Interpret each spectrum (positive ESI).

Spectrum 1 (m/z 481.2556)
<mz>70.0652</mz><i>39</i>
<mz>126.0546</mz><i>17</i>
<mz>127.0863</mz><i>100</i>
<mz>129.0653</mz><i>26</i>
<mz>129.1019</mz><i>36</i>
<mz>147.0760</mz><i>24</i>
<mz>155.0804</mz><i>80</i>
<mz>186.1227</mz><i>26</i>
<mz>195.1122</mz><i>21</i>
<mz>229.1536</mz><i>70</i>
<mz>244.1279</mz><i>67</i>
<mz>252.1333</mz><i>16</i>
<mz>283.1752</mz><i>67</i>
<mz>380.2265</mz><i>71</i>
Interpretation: Fragments with one fitting formula: 147.0760 C5H11N2O3+, 129.0653 C5H9N2O2+, 70.0652 C4H8N+. Often a marker: 70.0652 (proline immonium); isomers are possible. Formula: undetermined. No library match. RT = 160 s

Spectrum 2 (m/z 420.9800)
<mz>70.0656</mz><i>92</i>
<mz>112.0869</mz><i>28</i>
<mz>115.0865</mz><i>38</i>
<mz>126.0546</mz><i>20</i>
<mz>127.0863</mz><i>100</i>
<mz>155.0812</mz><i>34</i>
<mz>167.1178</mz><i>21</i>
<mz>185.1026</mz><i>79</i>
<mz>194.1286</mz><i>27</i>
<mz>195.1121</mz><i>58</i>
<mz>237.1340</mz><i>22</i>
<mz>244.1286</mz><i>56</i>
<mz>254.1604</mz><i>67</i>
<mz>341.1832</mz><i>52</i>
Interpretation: Fragments with one fitting formula: 115.0865 C5H11N2O+, 70.0656 C4H8N+. Often a marker: 70.0656 (proline immonium); isomers are possible. Formula: undetermined. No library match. RT = 157 s

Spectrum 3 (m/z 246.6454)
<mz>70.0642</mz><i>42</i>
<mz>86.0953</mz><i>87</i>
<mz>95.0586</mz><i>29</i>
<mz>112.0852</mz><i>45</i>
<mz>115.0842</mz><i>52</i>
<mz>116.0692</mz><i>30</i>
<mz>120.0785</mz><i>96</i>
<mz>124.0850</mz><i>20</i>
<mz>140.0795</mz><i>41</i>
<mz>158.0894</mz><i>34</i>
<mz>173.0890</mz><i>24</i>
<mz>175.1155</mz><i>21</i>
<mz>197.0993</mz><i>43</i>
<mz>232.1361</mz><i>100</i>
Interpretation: Formula: undetermined. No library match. RT = 170 s

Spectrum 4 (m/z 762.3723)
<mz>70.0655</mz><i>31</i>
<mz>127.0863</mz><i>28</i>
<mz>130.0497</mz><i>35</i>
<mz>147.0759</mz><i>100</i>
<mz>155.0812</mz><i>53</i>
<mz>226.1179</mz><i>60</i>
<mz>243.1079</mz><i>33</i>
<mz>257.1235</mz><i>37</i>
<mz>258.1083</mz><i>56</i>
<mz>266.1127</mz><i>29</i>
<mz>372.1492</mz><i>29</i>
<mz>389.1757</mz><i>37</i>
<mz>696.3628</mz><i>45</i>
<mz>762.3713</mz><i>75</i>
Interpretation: Fragments with one fitting formula: 147.0759 C5H11N2O3+, 130.0497 C5H8NO3+, 70.0655 C4H8N+. Often a marker: 70.0655 (proline immonium); isomers are possible. Formula: undetermined. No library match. RT = 177 s

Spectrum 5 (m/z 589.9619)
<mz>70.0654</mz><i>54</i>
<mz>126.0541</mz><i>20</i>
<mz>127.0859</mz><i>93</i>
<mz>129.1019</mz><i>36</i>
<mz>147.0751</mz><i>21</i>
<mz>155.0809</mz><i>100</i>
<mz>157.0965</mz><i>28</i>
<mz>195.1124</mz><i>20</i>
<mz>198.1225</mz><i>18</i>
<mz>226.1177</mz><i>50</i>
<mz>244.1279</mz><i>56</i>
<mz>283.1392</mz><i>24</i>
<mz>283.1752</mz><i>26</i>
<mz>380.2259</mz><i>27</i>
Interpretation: Fragments with one fitting formula: 70.0654 C4H8N+. Often a marker: 70.0654 (proline immonium); isomers are possible. Formula: undetermined. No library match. RT = 161 s

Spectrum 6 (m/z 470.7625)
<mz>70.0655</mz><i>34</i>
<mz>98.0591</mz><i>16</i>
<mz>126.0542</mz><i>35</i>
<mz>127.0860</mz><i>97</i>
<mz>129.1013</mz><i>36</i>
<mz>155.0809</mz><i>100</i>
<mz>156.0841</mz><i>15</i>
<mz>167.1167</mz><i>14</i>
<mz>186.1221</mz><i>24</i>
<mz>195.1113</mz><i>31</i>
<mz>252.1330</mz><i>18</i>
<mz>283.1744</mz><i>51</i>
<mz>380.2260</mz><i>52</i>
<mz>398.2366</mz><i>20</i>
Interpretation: Fragments with one fitting formula: 70.0655 C4H8N+. Often a marker: 70.0655 (proline immonium); isomers are possible. Formula: undetermined. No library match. RT = 162 s

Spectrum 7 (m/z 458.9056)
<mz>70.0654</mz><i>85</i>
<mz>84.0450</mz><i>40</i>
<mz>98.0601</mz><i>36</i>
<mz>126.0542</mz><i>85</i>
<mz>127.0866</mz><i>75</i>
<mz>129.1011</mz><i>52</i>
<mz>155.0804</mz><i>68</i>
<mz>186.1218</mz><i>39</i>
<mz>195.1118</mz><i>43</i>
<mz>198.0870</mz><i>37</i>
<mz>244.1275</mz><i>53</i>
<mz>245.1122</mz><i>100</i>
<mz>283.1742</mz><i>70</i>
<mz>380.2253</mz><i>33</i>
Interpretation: Fragments with one fitting formula: 84.0450 C4H6NO+, 70.0654 C4H8N+. Often a marker: 84.0450 (glutamate or glutamine fragment), 70.0654 (proline immonium); isomers are possible. Formula: undetermined. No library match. RT = 162 s

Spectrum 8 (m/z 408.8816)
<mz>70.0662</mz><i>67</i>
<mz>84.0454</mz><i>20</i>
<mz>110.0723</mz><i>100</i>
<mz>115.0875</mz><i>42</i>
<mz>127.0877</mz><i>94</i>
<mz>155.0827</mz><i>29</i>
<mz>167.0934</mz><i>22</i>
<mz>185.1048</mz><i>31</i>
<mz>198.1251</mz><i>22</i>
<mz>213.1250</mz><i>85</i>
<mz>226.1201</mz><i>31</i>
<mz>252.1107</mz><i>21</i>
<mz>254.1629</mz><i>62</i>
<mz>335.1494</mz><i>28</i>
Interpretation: Fragments with one fitting formula: 127.0877 C6H11N2O+, 115.0875 C5H11N2O+, 84.0454 C4H6NO+, 70.0662 C4H8N+. Often a marker: 84.0454 (glutamate or glutamine fragment), 70.0662 (proline immonium); isomers are possible. Formula: undetermined. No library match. RT = 153 s

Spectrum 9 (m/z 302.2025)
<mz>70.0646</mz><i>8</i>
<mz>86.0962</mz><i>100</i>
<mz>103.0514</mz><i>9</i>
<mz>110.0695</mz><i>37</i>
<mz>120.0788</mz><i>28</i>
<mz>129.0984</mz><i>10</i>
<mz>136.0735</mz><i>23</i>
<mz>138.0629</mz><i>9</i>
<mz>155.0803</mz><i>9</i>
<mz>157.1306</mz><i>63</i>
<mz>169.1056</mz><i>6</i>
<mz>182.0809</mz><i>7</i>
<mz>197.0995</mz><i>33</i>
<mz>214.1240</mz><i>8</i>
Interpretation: Fragments with one fitting formula: 86.0962 C5H12N+, 70.0646 C4H8N+. Often a marker: 86.0962 (leucine or isoleucine immonium); isomers are possible. Formula: undetermined. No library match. RT = 173 s

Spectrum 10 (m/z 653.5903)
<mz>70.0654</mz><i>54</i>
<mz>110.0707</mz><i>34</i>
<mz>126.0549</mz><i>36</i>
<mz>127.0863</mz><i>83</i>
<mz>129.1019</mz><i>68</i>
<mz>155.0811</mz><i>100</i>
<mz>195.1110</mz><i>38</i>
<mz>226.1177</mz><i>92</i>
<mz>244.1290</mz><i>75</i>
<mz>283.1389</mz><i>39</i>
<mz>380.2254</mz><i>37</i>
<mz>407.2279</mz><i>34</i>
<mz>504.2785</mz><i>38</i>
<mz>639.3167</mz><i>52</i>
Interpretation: Fragments with one fitting formula: 110.0707 C5H8N3+, 70.0654 C4H8N+. Often a marker: 110.0707 (histidine immonium), 70.0654 (proline immonium); isomers are possible. Formula: undetermined. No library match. RT = 164 s

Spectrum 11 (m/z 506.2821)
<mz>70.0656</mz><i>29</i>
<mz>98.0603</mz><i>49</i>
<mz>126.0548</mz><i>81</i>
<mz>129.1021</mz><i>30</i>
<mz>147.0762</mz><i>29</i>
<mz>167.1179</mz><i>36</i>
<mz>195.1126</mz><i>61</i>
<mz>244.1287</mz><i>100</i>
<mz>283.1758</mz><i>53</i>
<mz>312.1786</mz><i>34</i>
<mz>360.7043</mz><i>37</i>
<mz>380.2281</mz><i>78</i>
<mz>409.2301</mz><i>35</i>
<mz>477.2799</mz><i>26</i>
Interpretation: Fragments with one fitting formula: 147.0762 C5H11N2O3+, 70.0656 C4H8N+. Often a marker: 70.0656 (proline immonium); isomers are possible. Formula: undetermined. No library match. RT = 156 s

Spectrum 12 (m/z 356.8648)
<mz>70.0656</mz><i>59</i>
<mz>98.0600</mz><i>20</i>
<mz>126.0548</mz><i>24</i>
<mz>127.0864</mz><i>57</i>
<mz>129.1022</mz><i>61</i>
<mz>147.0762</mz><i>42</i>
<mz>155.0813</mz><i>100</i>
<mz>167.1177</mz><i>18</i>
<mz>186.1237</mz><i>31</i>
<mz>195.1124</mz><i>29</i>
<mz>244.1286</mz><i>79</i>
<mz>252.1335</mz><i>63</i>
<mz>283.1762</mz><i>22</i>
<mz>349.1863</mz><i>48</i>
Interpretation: Fragments with one fitting formula: 147.0762 C5H11N2O3+, 70.0656 C4H8N+. Often a marker: 70.0656 (proline immonium); isomers are possible. Formula: undetermined. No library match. RT = 156 s

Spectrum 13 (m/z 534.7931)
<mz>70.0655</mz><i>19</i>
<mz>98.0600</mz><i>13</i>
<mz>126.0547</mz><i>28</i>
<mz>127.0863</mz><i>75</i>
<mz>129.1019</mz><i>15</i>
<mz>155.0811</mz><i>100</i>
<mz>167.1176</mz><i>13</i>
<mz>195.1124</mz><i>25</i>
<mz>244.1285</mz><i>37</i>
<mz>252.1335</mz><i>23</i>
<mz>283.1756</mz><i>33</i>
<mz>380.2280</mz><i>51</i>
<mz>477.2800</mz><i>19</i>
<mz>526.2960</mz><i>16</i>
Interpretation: Fragments with one fitting formula: 70.0655 C4H8N+. Often a marker: 70.0655 (proline immonium); isomers are possible. Formula: undetermined. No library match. RT = 157 s

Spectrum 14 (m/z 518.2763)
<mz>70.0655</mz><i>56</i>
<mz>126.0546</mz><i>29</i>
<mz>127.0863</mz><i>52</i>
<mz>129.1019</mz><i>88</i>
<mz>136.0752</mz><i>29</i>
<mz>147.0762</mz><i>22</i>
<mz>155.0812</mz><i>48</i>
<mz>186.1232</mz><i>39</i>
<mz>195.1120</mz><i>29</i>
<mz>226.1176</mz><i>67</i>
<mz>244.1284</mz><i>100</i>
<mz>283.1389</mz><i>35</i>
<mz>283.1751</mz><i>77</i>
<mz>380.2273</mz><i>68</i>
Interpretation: Fragments with one fitting formula: 147.0762 C5H11N2O3+, 70.0655 C4H8N+. Often a marker: 70.0655 (proline immonium); isomers are possible. Formula: undetermined. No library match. RT = 159 s

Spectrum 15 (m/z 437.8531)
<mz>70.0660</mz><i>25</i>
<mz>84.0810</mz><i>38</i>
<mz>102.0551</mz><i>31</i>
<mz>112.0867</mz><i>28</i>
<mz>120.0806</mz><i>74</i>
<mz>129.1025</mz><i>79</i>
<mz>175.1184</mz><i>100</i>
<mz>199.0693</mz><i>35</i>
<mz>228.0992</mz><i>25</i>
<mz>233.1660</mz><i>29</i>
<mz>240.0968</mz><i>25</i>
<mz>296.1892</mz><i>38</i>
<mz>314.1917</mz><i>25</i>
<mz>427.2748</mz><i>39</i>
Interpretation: Fragments with one fitting formula: 120.0806 C8H10N+, 112.0867 C5H10N3+, 102.0551 C4H8NO2+, 84.0810 C5H10N+, 70.0660 C4H8N+. Often a marker: 120.0806 (phenylalanine immonium), 84.0810 (lysine or pipecolate immonium), 70.0660 (proline immonium); isomers are possible. Formula: undetermined. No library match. RT = 176 s

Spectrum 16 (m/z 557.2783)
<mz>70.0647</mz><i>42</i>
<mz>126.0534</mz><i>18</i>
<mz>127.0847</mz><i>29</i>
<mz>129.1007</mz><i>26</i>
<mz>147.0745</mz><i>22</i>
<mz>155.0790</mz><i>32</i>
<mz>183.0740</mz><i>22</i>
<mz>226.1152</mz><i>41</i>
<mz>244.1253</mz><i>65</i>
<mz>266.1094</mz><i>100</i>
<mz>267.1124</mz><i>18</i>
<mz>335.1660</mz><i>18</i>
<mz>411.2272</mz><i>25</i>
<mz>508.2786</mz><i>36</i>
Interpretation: Fragments with one fitting formula: 70.0647 C4H8N+. Often a marker: 70.0647 (proline immonium); isomers are possible. Formula: undetermined. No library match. RT = 165 s

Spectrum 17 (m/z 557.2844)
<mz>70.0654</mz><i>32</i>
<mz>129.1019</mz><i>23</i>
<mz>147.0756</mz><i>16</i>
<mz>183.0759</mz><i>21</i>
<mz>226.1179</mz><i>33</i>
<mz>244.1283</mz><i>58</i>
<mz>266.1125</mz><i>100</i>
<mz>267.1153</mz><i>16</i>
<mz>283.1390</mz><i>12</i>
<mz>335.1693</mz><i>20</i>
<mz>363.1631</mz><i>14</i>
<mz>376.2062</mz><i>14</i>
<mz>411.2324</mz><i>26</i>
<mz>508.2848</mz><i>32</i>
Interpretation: Fragments with one fitting formula: 147.0756 C5H11N2O3+, 70.0654 C4H8N+. Often a marker: 70.0654 (proline immonium); isomers are possible. Formula: undetermined. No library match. RT = 163 s

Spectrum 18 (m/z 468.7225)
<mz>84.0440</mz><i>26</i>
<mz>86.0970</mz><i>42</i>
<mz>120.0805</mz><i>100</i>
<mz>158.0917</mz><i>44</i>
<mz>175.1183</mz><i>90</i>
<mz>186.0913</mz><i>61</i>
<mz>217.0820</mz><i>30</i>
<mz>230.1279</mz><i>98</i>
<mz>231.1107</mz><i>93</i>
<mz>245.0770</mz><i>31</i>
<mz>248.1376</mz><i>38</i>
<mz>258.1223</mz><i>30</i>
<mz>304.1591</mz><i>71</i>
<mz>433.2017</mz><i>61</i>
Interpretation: Fragments with one fitting formula: 120.0805 C8H10N+, 86.0970 C5H12N+, 84.0440 C4H6NO+. Often a marker: 120.0805 (phenylalanine immonium), 86.0970 (leucine or isoleucine immonium), 84.0440 (glutamate or glutamine fragment); isomers are possible. Formula: undetermined. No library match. RT = 176 s

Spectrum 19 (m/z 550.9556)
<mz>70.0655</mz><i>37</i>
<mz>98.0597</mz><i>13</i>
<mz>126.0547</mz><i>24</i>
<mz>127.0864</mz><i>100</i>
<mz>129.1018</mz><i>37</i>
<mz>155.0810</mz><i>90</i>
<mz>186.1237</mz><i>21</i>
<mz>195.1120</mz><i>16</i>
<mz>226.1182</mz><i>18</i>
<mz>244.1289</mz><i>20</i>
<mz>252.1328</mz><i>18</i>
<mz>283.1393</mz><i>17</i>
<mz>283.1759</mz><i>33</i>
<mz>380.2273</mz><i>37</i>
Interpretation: Fragments with one fitting formula: 70.0655 C4H8N+. Often a marker: 70.0655 (proline immonium); isomers are possible. Formula: undetermined. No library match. RT = 158 s

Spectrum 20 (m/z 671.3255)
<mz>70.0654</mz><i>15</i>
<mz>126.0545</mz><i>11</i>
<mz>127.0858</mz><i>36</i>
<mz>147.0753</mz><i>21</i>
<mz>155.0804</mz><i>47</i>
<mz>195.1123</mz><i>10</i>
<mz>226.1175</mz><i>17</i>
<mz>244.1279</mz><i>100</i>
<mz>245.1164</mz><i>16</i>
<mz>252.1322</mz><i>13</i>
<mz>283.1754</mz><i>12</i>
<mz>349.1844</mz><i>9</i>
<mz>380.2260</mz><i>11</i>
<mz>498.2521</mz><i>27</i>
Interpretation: Fragments with one fitting formula: 70.0654 C4H8N+. Often a marker: 70.0654 (proline immonium); isomers are possible. Formula: undetermined. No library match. RT = 163 s

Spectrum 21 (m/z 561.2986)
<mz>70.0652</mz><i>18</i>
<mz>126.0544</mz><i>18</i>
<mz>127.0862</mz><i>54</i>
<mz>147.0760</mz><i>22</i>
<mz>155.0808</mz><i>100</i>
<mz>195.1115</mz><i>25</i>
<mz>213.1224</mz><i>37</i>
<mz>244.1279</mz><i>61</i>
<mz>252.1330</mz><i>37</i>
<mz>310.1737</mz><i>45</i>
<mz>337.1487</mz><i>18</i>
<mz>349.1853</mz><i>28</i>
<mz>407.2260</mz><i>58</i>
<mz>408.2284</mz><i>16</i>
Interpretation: [M+H]+ of C27H40N6O7; a weak lead is NCC(=O)N1CCCC1C(=O)N1CCCC1C(=O)N1CCCC1C(=O)N1CCCC1C(=O)N1CCCC1C(=O)O or something close to it. Class: Polypeptides. Estimated probability 0.69. RT = 161 s.
Peak formulas, by exact mass: 70.0652 C4H8N+; 126.0544 C6H8NO2+; 127.0862 C6H11N2O+; 147.0760 C5H11N2O3+; 244.1279 C8H16N6O3+•; 310.1737 C10H24N5O6+; 337.1487 C10H21N6O7+; 407.2260 C15H31N6O7+
Ranked candidates for C27H40N6O7 [M+H]+: NCC(=O)N1CCCC1C(=O)N1CCCC1C(=O)N1CCCC1C(=O)N1CCCC1C(=O)N1CCCC1C(=O)O (69%); none of these (31%)

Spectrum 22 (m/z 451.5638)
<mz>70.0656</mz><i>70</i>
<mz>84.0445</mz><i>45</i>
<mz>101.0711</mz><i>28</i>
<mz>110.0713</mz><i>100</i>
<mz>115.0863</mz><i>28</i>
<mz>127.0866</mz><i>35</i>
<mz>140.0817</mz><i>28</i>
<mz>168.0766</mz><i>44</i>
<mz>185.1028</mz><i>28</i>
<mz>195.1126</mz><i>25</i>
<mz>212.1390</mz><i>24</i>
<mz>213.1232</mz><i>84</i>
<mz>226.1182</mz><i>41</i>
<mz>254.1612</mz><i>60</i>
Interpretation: Fragments with one fitting formula: 168.0766 C7H10N3O2+, 140.0817 C6H10N3O+, 115.0863 C5H11N2O+, 101.0711 C4H9N2O+, 84.0445 C4H6NO+, 70.0656 C4H8N+. Often a marker: 84.0445 (glutamate or glutamine fragment), 70.0656 (proline immonium); isomers are possible. Formula: undetermined. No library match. RT = 156 s

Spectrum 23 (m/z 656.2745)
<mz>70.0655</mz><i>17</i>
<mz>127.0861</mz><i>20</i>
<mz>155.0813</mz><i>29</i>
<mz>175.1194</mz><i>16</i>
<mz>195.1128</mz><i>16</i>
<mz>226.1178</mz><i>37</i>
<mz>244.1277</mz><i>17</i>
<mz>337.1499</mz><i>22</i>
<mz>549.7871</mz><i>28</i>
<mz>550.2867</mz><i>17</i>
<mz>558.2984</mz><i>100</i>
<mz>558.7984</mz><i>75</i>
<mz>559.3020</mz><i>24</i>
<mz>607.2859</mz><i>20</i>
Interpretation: Precursor loses H3PO4 to 558.2984. Fragments with one fitting formula: 70.0655 C4H8N+. Often a marker: 70.0655 (proline immonium); isomers are possible. Formula: undetermined. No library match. RT = 177 s

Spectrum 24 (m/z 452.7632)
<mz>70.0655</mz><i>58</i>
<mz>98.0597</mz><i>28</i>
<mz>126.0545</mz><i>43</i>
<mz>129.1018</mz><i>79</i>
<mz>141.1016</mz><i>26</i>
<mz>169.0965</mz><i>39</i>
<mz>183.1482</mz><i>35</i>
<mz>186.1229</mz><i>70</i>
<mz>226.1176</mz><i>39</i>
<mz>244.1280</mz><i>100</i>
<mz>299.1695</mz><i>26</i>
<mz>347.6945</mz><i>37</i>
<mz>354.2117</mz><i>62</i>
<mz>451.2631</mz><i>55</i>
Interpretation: Fragments with one fitting formula: 70.0655 C4H8N+. Often a marker: 70.0655 (proline immonium); isomers are possible. Formula: undetermined. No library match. RT = 160 s

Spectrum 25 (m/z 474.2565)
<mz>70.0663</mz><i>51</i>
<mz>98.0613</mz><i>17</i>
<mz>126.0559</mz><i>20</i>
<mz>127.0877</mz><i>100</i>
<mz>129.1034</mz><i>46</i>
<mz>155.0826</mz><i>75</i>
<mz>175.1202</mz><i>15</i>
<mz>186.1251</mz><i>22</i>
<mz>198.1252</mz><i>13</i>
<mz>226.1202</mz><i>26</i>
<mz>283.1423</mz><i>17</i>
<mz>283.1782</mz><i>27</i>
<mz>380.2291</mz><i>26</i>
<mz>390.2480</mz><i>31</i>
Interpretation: Fragments with one fitting formula: 129.1034 C6H13N2O+, 127.0877 C6H11N2O+, 126.0559 C6H8NO2+, 70.0663 C4H8N+. Often a marker: 70.0663 (proline immonium); isomers are possible. Formula: undetermined. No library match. RT = 153 s

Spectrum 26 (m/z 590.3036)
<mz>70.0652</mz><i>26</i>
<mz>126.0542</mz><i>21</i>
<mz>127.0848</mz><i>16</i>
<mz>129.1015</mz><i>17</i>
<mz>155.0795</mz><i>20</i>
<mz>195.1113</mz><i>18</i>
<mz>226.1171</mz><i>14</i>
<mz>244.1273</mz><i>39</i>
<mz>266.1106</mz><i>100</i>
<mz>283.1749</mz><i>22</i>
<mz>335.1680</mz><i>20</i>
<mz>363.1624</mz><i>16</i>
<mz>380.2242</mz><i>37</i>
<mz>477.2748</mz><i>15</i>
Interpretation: Best ion formula, uncertain: C29H44N5O6S+. The call may need more than this one scan. Estimated probability 0.58. RT = 175 s.
Peak formulas, by exact mass: 70.0652 C4H8N+; 126.0542 C6H8NO2+; 129.1015 C6H13N2O+; 155.0795 C5H9N5O+•; 244.1273 C16H20S+•; 266.1106 C7H16N5O6+; 335.1680 C19H27O3S+; 363.1624 C20H27O4S+

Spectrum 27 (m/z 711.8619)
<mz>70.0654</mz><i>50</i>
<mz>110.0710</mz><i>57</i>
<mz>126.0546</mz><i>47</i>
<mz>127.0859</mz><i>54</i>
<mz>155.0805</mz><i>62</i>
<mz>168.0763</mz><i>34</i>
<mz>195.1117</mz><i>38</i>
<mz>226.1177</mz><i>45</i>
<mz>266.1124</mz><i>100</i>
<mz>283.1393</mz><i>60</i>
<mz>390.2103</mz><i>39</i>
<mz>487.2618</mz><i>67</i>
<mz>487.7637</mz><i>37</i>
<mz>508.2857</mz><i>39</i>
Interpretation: Fragments with one fitting formula: 110.0710 C5H8N3+, 70.0654 C4H8N+. Often a marker: 110.0710 (histidine immonium), 70.0654 (proline immonium); isomers are possible. Formula: undetermined. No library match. RT = 164 s

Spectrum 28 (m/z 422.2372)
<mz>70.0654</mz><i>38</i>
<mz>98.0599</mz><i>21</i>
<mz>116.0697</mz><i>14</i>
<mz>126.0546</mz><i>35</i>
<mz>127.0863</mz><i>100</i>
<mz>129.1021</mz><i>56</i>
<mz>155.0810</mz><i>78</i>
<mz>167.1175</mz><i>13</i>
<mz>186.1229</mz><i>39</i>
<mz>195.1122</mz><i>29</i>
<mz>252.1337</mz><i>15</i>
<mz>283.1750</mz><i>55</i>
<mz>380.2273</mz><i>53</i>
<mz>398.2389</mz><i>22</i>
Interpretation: Precursor loses C2H2O to 380.2273. Fragments with one fitting formula: 116.0697 C5H10NO2+, 70.0654 C4H8N+. Often a marker: 70.0654 (proline immonium); isomers are possible. Formula: undetermined. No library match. RT = 159 s

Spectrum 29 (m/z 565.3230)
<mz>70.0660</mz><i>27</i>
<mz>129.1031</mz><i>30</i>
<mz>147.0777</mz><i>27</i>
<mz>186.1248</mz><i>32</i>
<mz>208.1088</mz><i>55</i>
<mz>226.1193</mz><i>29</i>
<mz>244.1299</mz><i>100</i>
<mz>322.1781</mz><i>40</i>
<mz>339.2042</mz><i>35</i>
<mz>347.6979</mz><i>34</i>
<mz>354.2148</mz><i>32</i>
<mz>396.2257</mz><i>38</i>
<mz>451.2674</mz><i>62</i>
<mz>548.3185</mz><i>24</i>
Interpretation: Fragments with one fitting formula: 129.1031 C6H13N2O+, 70.0660 C4H8N+. Often a marker: 70.0660 (proline immonium); isomers are possible. Formula: undetermined. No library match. RT = 178 s

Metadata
Organism: Homo sapiens
Instrument: maXis
Preparation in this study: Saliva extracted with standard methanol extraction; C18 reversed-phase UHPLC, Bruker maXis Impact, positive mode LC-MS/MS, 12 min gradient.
Run details: time: time point 7; extract: methanol; material: saliva
Project: SEED - Saliva Metabolomics
